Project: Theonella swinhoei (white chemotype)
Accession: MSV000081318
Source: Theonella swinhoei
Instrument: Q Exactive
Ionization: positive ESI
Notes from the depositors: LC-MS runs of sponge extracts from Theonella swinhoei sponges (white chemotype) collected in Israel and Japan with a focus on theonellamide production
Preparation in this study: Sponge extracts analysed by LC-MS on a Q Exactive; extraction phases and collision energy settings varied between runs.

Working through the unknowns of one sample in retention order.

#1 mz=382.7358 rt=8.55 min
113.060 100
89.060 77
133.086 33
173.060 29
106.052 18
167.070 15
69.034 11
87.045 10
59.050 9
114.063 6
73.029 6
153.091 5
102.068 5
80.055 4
Fragments with one fitting formula: 113.060 C6H9O2+, 89.060 C4H9O2+, 87.045 C4H7O2+, 73.029 C3H5O2+, 69.034 C4H5O+, 59.050 C3H7O+. Formula: undetermined. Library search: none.

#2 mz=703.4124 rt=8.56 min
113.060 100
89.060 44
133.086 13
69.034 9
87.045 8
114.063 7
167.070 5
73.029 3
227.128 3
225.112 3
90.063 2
Fragments with one fitting formula: 113.060 C6H9O2+, 89.060 C4H9O2+, 87.045 C4H7O2+, 69.034 C4H5O+. Formula: undetermined. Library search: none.

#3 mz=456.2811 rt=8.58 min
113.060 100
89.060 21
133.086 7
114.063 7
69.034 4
Fragments with one fitting formula: 113.060 C6H9O2+, 89.060 C4H9O2+. Formula: undetermined. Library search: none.

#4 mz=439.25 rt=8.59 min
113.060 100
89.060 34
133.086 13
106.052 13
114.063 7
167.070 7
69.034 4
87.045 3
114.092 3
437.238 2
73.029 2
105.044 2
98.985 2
Fragments with one fitting formula: 113.060 C6H9O2+, 89.060 C4H9O2+. Formula: undetermined. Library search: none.

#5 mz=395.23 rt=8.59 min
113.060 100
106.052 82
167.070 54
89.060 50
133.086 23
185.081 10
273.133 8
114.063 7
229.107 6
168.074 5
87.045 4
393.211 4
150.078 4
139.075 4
Fragments with one fitting formula: 113.060 C6H9O2+, 89.060 C4H9O2+. Formula: undetermined. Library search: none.

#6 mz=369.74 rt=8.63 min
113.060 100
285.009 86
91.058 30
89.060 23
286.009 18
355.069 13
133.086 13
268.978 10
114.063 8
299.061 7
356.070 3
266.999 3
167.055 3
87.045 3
Reads as siloxane background ion.

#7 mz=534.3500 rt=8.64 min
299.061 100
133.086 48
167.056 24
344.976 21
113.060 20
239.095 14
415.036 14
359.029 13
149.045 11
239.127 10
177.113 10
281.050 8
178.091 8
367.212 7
Reads as siloxane background ion.

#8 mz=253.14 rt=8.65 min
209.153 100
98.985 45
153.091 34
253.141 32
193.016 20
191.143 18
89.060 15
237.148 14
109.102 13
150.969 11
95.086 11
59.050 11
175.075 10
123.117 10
Fragments with one fitting formula: 123.117 C9H15+, 109.102 C8H13+, 95.086 C7H11+, 89.060 C4H9O2+, 59.050 C3H7O+. Formula: undetermined. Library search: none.

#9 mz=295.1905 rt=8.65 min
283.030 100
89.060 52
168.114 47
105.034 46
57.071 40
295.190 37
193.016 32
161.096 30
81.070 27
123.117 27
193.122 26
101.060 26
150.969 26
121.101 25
Fragments with one fitting formula: 123.117 C9H15+, 121.101 C9H13+, 101.060 C5H9O2+, 89.060 C4H9O2+, 81.070 C6H9+, 57.071 C4H9+. Formula: undetermined. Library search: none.

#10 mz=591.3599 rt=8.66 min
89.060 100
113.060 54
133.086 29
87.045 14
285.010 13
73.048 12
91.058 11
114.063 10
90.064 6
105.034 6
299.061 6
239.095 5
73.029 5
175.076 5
Fragments with one fitting formula: 113.060 C6H9O2+, 89.060 C4H9O2+, 87.045 C4H7O2+. Formula: undetermined. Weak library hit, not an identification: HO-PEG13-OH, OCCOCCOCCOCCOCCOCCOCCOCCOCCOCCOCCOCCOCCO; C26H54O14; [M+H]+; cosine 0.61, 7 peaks.

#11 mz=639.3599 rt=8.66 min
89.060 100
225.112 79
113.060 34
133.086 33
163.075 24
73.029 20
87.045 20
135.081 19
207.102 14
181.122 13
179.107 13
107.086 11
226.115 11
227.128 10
Fragments with one fitting formula: 113.060 C6H9O2+, 107.086 C8H11+, 89.060 C4H9O2+, 87.045 C4H7O2+, 73.029 C3H5O2+. Formula: undetermined. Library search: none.

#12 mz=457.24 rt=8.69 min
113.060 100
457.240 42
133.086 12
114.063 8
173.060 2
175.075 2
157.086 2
Fragments with one fitting formula: 113.060 C6H9O2+. Formula: undetermined. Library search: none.

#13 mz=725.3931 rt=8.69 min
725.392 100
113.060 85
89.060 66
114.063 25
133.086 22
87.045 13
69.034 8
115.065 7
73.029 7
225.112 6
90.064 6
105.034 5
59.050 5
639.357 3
Fragments with one fitting formula: 113.060 C6H9O2+, 89.060 C4H9O2+, 87.045 C4H7O2+, 73.029 C3H5O2+, 69.034 C4H5O+, 59.050 C3H7O+. Formula: undetermined. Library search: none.

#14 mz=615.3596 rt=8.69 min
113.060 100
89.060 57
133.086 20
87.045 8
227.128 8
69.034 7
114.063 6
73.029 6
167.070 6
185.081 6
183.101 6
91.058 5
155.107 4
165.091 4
Fragments with one fitting formula: 113.060 C6H9O2+, 89.060 C4H9O2+, 87.045 C4H7O2+, 73.029 C3H5O2+, 69.034 C4H5O+. Formula: undetermined. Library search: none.

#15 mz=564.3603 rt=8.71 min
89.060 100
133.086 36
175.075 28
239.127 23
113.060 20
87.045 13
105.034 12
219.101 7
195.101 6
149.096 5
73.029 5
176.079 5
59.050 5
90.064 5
Fragments with one fitting formula: 113.060 C6H9O2+, 89.060 C4H9O2+, 87.045 C4H7O2+, 73.029 C3H5O2+. Formula: undetermined. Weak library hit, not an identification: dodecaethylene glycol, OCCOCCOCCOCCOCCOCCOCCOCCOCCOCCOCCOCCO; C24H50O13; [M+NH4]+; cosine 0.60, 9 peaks.

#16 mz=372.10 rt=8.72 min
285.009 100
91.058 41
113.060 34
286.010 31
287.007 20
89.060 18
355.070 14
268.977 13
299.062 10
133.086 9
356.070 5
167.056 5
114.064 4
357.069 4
Reads as siloxane background ion.

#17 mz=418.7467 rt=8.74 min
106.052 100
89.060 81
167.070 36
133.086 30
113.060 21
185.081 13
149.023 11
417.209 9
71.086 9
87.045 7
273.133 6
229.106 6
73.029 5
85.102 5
Fragments with one fitting formula: 113.060 C6H9O2+, 89.060 C4H9O2+, 87.045 C4H7O2+, 73.029 C3H5O2+, 71.086 C5H11+. Formula: undetermined. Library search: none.

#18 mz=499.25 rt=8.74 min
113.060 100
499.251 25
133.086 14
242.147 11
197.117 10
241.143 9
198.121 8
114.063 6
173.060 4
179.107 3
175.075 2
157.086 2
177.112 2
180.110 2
Fragments with one fitting formula: 113.060 C6H9O2+. Formula: undetermined. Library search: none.

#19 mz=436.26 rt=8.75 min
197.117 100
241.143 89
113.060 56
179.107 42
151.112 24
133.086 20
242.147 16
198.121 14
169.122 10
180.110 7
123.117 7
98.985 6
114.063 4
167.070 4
Fragments with one fitting formula: 123.117 C9H15+, 113.060 C6H9O2+. Formula: undetermined. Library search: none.

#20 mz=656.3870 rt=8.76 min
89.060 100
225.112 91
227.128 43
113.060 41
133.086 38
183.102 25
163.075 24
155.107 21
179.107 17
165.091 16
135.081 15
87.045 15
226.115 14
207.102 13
Fragments with one fitting formula: 113.060 C6H9O2+, 89.060 C4H9O2+, 87.045 C4H7O2+. Formula: undetermined. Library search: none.

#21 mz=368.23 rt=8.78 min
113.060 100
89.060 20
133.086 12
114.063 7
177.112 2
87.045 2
Fragments with one fitting formula: 113.060 C6H9O2+, 89.060 C4H9O2+. Formula: undetermined. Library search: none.

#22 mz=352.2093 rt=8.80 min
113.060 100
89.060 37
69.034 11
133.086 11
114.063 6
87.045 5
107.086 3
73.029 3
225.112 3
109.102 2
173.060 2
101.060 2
Fragments with one fitting formula: 113.060 C6H9O2+, 89.060 C4H9O2+, 69.034 C4H5O+. Formula: undetermined. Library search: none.

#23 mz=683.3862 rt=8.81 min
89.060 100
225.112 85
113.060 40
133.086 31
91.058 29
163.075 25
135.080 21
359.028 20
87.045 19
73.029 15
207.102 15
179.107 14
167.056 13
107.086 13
Fragments with one fitting formula: 113.060 C6H9O2+, 107.086 C8H11+, 89.060 C4H9O2+, 87.045 C4H7O2+, 73.029 C3H5O2+. Formula: undetermined. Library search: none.

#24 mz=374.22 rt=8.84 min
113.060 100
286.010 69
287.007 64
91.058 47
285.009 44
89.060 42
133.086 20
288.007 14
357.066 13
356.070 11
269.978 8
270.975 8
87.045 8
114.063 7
Fragments with one fitting formula: 113.060 C6H9O2+, 89.060 C4H9O2+, 87.045 C4H7O2+. Formula: undetermined. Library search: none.

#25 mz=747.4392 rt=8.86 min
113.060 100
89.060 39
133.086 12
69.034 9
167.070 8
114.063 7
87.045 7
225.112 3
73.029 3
Fragments with one fitting formula: 113.060 C6H9O2+, 89.060 C4H9O2+, 87.045 C4H7O2+, 69.034 C4H5O+. Formula: undetermined. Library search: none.

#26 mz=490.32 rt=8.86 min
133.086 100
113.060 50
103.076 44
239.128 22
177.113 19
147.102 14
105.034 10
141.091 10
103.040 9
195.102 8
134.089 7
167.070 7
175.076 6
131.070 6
Fragments with one fitting formula: 113.060 C6H9O2+, 103.076 C5H11O2+, 103.040 C4H7O3+. Formula: undetermined. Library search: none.

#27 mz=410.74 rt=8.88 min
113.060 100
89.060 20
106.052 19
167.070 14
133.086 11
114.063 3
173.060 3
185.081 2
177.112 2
Fragments with one fitting formula: 113.060 C6H9O2+, 89.060 C4H9O2+. Formula: undetermined. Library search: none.

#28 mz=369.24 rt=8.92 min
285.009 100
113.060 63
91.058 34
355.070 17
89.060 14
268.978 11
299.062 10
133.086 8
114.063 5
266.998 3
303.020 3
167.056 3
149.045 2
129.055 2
Reads as siloxane background ion.

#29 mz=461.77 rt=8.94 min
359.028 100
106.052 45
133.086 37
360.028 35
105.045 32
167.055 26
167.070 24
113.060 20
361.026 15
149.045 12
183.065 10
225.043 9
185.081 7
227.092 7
Fragments with one fitting formula: 113.060 C6H9O2+, 105.045 C6H5N2+. Formula: undetermined. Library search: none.
